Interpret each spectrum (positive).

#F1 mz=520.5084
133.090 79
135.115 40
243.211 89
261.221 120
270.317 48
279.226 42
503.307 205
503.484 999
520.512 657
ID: Mass differences fit NH3 to 503.484. Main product ions: 503.484 C34H63O2+, 261.221 C18H29O+, 243.211 C18H27+. Likely formula C34H62O2 ([M+NH4]+, ion C34H66NO2+). (p = 0.83). Retention time: 9.1 min.
Ranked candidates for C34H62O2 [M+NH4]+: CCCCCC=CCC=CCC=CCCCCC(=O)OCCCCCCCCCCCCCCCC (in silico), p=0.14; 14-methylpentadecyl (9Z,12Z,15Z)-octadeca-9,12,15-trienoate, CCC=CCC=CCC=CCCCCCCCC(=O)OCCCCCCCCCCCCCC(C)C, p=0.08; 13-methylpentadecyl (9Z,12Z,15Z)-octadeca-9,12,15-trienoate, CCC=CCC=CCC=CCCCCCCCC(=O)OCCCCCCCCCCCCC(C)CC, p=0.04; not listed, p=0.74

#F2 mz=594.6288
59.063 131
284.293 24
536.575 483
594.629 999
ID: Likely inorganic or metal-containing ion. (p = 0.80). Retention time: 8.8 min.

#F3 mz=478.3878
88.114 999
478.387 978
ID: Ion formula probably C29H52NO4+. A better scan would help confirm this. Retention time: 9.0 min.

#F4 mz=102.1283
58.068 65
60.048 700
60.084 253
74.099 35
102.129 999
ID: Ion formula probably C6H16N+. Retention time: 9.1 min.

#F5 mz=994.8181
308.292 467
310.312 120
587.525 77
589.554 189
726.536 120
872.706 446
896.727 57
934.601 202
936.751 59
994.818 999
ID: Fragments: 872.706 C50H99NO8P+, 589.554 C39H73O3+, 310.312 C20H40NO+. Ion formula probably C59H113NO8P+. Class: Glycerophospholipids. (p = 0.80). Retention time: 9.0 min.
Ranked candidates for C59H112NO8P [M+H]+: CCCCCCCCC=CCCCCCCCC(=O)NCCOP(=O)(O)OCC(COC=CCCCCCCCCCCCCCCCCCC)OC(=O)CCCCC=CCCCCCCCCC, p=0.04; CCCCCCC=CCCCCCCCCCC(=O)NCCOP(=O)(O)OCC(COC=CCCCCCCCCCCCCCCCC)OC(=O)CCCCCCCCCC=CCCCCCC, p=0.03; CCCCCCC=CCCCCCCCCCC(=O)NCCOP(=O)(O)OCC(COC=CCCCCCCCCCCCCCCCC)OC(=O)CCCCC=CCCCCCCCCCCC, p=0.03; not listed, p=0.90

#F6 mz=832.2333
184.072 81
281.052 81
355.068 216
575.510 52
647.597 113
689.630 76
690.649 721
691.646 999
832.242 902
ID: Likely siloxane background ion. A better scan would help confirm this. (p = 0.91). Retention time: 9.0 min.

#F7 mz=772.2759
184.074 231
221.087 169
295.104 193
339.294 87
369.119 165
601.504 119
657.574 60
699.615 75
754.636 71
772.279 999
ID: Likely siloxane background ion. A better scan would help confirm this. (p = 0.93). Retention time: 9.1 min.

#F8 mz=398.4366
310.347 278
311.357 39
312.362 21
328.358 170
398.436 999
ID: Composition C26H56NO+; not identified further. A better scan would help confirm this. (p = 0.92). Retention time: 9.0 min.

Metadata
Source: Mus musculus
Sample: time: 24 weeks of age; strain: C57BL/6; treatment: high-fat diet plus streptozotocin; material: dorsal root ganglia
Data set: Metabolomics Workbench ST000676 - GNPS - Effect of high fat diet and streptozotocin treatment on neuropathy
